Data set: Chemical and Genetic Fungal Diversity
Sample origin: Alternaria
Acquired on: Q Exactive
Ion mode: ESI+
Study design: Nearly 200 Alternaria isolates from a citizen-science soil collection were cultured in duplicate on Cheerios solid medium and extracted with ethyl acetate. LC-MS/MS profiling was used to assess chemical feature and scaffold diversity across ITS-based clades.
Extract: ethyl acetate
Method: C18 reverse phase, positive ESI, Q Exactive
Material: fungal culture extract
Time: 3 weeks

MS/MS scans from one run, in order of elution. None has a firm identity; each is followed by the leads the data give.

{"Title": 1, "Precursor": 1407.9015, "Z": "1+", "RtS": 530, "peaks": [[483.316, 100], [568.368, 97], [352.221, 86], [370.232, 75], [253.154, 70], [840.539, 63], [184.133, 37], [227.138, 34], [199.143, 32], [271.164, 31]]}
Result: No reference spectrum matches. No confident formula.

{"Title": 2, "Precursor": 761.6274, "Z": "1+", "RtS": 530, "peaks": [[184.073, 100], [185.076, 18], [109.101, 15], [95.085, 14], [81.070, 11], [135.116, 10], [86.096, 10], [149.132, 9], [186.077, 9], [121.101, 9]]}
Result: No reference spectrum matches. No confident formula. Low-mass fragments fit 109.101 C8H13+, 95.085 C7H11+, 81.070 C6H9+.

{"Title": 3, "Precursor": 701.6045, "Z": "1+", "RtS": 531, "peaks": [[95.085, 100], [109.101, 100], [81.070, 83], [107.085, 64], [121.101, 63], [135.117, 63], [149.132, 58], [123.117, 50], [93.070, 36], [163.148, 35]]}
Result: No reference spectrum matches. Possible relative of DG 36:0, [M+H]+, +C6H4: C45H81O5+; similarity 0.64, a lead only. Tentative formulas, best first: C45H81O5+ 0.60. If right, neutral C45H80O5, [M+H]+. If C45H81O5+: assigned ions: 109.101 C8H13+, 95.085 C7H11+, 81.070 C6H9+.

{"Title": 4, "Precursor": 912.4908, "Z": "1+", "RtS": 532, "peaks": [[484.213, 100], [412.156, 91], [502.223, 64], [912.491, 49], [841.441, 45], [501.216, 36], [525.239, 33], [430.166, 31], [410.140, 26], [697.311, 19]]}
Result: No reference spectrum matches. No confident formula.

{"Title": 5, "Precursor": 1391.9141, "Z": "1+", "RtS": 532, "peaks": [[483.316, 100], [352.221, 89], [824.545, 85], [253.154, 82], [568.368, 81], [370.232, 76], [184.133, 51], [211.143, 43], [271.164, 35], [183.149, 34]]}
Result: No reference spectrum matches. No confident formula.

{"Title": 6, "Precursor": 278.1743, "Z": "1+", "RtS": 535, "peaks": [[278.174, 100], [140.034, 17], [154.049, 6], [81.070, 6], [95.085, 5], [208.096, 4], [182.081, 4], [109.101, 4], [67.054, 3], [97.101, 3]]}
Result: Likely formula C16H23NO3 ([M+H]+, ion C16H24NO3+).
Chance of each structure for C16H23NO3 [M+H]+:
- 33% Cordypyridone B, C=CC1(C)CC(C)CC(C)C1c1c(O)ccn(O)c1=O
- 16% CC1CC(C)C2c3c(ccn(O)c3=O)OC(C)C2(C)C1
- 12% C=CCC1CC(C)CC(C)C1c1c(O)ccn(O)c1=O
- 10% Hypocrellutin A, CC1CC(C)C2c3c(ccn(O)c3=O)OC(C)(C1)C2C
- 29% none of these

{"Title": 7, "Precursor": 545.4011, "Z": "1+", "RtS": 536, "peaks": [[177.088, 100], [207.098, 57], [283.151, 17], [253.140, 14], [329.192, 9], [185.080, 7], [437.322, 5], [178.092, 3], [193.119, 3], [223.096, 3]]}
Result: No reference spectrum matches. No confident formula.

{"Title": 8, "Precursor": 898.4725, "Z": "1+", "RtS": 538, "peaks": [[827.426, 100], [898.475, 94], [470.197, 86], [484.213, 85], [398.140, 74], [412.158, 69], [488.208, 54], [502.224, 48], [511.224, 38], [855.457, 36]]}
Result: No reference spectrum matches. No confident formula.

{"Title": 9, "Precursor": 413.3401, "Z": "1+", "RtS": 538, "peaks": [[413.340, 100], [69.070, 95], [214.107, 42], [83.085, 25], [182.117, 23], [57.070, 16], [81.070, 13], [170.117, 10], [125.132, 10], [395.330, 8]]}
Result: Main product ions: 83.085 C6H11+, 81.070 C6H9+, 69.070 C5H9+, 57.070 C4H9+. Likely formula C28H44O2 ([M+H]+, ion C28H45O2+).
Chance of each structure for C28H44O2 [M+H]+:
- 21% 1alpha-hydroxyvitamin D2, C=C1C(=CC=C2CCCC3(C)C2CCC3C(C)C=CC(C)C(C)C)CC(O)CC1O
- 6% CC(C)C(C)C=CC(C)C1CCC2C3CC(O)C4=CC(=O)CCC4(C)C3CCC12C
- 3% 5,6-Epoxyergosterol, CC(C)C(C)C=CC(C)C1CCC2C3=CC4OC45CC(O)CCC5(C)C3CCC21C
- 3% CC(C)C(C)C=CC(C)C1CCC2C3=CC(=O)C4(O)CCCCC4(C)C3CCC21C (in silico)
- 67% none of these

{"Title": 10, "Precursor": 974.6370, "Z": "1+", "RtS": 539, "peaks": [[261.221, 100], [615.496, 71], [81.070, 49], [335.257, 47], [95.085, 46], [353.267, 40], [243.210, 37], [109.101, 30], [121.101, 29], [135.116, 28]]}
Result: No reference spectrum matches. No confident formula. Low-mass fragments fit 109.101 C8H13+, 95.085 C7H11+, 81.070 C6H9+.

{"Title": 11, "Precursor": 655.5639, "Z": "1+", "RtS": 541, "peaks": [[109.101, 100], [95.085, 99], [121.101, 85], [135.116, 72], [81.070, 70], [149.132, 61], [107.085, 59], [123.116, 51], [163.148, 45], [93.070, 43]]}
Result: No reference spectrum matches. Tentative formulas, best first: C43H75O4+ 0.88. If right, neutral C43H74O4, [M+H]+. If C43H75O4+: main product ions: 135.116 C10H15+, 109.101 C8H13+, 95.085 C7H11+, 81.070 C6H9+.

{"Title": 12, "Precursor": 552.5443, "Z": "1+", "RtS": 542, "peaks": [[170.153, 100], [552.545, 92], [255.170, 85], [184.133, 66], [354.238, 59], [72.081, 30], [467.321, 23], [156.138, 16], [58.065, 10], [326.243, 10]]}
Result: Likely formula C34H69N3O2 ([M+H]+, ion C34H70N3O2+). Likely class: Fatty Acyls. A better scan would help confirm this.

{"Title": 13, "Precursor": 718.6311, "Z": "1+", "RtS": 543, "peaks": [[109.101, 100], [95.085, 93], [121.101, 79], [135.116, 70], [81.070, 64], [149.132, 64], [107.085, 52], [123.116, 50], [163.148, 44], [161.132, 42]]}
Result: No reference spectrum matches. Tentative formulas, best first: C45H84NO5+ 0.84. If right, neutral C45H80O5, [M+NH4]+. Low-mass fragments fit 135.116 C10H15+, 109.101 C8H13+, 95.085 C7H11+.

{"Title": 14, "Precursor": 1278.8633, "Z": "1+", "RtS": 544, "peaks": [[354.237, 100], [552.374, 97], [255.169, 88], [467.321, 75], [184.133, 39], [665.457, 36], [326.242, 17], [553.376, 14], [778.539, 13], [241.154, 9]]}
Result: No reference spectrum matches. No confident formula.

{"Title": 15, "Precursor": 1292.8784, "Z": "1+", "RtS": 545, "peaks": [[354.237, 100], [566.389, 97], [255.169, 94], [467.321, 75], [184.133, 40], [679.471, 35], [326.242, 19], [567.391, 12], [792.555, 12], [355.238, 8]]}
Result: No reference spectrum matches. No confident formula.

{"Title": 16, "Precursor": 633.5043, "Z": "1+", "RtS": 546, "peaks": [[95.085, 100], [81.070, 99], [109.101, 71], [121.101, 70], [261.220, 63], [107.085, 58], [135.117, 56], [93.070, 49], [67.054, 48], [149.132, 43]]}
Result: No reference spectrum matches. Tentative formulas, best first: C34H69N2O8+ 0.62. If right, neutral C34H68N2O8, [M+H]+. If C34H69N2O8+: fragments: 95.085 C7H11+, 81.070 C6H9+.

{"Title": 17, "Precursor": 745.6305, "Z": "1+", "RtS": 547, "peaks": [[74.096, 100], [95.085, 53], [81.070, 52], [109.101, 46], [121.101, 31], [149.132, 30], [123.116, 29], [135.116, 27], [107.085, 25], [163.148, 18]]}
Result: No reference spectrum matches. Tentative formulas, best first: C42H85N2O8+ 0.11. Low-mass fragments fit 95.085 C7H11+, 81.070 C6H9+, 74.096 C4H12N+.

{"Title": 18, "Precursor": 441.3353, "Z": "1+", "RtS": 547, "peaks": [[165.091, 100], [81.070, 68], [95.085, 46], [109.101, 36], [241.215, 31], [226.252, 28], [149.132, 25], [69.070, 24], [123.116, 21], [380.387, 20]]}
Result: Assigned ions: 241.215 C15H29O2+, 165.091 C10H13O2+, 149.132 C11H17+, 109.101 C8H13+, 95.085 C7H11+, 81.070 C6H9+. Likely formula C29H44O3 ([M+H]+, ion C29H45O3+).
Chance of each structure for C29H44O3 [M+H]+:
- 41% Vatiquinone, CC(C)=CCCC(C)=CCCC(C)=CCCC(C)(O)CCC1=C(C)C(=O)C(C)=C(C)C1=O
- 13% 13'-hydroxy-alpha-tocotrienol, CC(=CCCC(C)=CCCC(C)=CCCC1(C)CCc2c(C)c(O)c(C)c(C)c2O1)CO
- 6% CC(C)=CCCC(C)=CCCC(C)=CCCC1(C)CCc2c(CO)c(O)c(C)c(C)c2O1
- 40% none of these

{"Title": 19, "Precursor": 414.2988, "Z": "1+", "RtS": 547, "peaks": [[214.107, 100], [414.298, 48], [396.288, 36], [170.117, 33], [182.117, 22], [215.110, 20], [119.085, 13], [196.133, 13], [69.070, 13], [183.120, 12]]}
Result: Assigned ions: 396.288 C26H38NO2+, 182.117 C10H16NO2+, 170.117 C9H16NO2+, 119.085 C9H11+. Likely formula C26H39NO3 ([M+H]+, ion C26H40NO3+).
Chance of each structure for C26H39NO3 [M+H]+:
- 28% CC=C(C)C1C=CC2CC(C)CC(C)C2C1C(O)=C1C(=O)C(C(C)CC)N(C)C1=O
- 17% Trichobotrysin E, CC=C(C)C1C(C)=CC2CCCC(C)C2C1C(O)=C1C(=O)C(C(C)CC)N(C)C1=O
- 55% none of these

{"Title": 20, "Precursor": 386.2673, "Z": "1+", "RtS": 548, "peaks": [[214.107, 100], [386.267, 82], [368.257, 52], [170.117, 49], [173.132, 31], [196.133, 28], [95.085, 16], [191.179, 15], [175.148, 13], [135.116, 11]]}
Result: Fragments: 368.257 C24H34NO2+, 173.132 C13H17+, 170.117 C9H16NO2+. Likely formula C24H35NO3 ([M+H]+, ion C24H36NO3+).

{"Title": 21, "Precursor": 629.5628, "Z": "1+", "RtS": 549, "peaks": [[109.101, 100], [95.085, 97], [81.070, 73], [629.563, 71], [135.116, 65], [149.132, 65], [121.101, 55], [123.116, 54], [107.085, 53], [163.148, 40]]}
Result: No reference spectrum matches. Tentative formulas, best first: C45H73O+ 0.83. If right, neutral C45H72O, [M+H]+. If C45H73O+: main product ions: 109.101 C8H13+, 95.085 C7H11+, 81.070 C6H9+.

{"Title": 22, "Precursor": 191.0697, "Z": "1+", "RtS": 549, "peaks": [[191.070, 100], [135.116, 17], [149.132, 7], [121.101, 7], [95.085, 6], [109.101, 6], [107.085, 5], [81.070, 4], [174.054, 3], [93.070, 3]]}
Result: Composition C11H11O3+; not identified further. Possibly formed in the source.

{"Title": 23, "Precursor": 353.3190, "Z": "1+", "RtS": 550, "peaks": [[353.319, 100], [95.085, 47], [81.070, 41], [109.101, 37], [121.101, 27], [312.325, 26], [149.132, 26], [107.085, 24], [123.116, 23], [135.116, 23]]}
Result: Fragments: 149.132 C11H17+, 109.101 C8H13+, 95.085 C7H11+, 81.070 C6H9+. Tentative composition C26H41+.

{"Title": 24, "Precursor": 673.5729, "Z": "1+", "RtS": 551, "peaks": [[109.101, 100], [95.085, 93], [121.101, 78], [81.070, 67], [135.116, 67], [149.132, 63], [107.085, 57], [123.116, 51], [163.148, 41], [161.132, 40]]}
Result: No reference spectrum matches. Tentative formulas, best first: C43H77O5+ 0.45. Low-mass fragments fit 109.101 C8H13+, 95.085 C7H11+, 81.070 C6H9+.

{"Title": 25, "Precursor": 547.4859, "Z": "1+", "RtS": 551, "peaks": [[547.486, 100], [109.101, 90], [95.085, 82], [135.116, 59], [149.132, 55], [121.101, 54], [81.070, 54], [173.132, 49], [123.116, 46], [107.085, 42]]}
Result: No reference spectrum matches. Tentative formulas, best first: C39H63O+ 0.89. If C39H63O+: main product ions: 149.132 C11H17+, 135.116 C10H15+, 109.101 C8H13+, 95.085 C7H11+.

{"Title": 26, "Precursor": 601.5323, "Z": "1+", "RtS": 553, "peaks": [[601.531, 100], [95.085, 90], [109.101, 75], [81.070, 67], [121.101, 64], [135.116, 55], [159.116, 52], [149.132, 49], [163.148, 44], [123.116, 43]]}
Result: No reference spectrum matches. Tentative formulas, best first: C43H69O+ 0.89. If right, neutral C43H68O, [M+H]+. Low-mass fragments fit 109.101 C8H13+, 95.085 C7H11+, 81.070 C6H9+.

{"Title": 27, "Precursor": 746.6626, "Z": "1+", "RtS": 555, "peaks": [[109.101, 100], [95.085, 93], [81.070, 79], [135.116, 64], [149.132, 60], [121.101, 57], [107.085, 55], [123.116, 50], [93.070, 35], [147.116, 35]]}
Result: Likely formula C47H84O5 ([M+NH4]+, ion C47H88NO5+).

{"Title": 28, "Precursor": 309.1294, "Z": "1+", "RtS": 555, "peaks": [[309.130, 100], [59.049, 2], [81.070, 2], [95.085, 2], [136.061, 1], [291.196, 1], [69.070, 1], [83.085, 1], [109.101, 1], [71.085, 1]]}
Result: Peaks explained: 109.101 C8H13+, 95.085 C7H11+, 83.085 C6H11+, 81.070 C6H9+, 69.070 C5H9+, 59.049 C3H7O+. Tentative composition C14H22NaO6+.

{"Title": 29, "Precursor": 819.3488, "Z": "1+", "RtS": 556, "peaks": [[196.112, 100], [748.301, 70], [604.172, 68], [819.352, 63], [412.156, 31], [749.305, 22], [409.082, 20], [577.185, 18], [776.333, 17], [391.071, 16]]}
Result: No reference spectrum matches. No confident formula.

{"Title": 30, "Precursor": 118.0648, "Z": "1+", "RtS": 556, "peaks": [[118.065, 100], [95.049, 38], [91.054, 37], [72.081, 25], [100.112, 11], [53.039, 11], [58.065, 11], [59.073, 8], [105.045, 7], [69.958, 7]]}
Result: Fragments: 91.054 C7H7+, 53.039 C4H5+. Tentative composition C8H8N+.

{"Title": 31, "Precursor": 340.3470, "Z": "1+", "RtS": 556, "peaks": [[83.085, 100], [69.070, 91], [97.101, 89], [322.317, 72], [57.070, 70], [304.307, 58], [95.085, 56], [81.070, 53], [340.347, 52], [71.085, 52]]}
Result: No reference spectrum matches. No confident formula. Low-mass fragments fit 97.101 C7H13+, 83.085 C6H11+, 69.070 C5H9+.

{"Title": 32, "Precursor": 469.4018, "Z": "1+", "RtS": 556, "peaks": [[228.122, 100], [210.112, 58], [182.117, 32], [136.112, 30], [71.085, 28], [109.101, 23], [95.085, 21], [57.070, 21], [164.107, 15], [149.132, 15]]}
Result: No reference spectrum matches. No confident formula. Low-mass fragments fit 136.112 C9H14N+, 109.101 C8H13+, 71.085 C5H11+.

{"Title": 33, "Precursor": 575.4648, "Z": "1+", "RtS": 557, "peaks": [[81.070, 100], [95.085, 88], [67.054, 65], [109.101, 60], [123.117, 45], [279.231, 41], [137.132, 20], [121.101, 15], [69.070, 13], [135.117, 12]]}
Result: Peaks explained: 279.231 C18H31O2+, 137.132 C10H17+, 109.101 C8H13+, 95.085 C7H11+, 81.070 C6H9+, 67.054 C5H7+. Tentative composition C36H63O5+.

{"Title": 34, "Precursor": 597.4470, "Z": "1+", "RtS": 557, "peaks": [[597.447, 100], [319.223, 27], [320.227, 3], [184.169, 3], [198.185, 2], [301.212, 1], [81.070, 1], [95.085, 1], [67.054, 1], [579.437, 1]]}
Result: Fragment formulas: 319.223 C18H32NaO3+, 301.212 C18H30NaO2+. Tentative composition C36H62NaO5+.
Chance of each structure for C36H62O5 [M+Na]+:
- 10% CCC=CCC=CCC(O)CCCCCCCCC(=O)OC(CC=CCC=CCC)CCCCCCCCC(=O)O
- 5% CCC=CCCC(O)CC=CCCCCCCCC(=O)OC(CC=CCCCCCCCC(=O)O)CCC=CCC
- 85% none of these
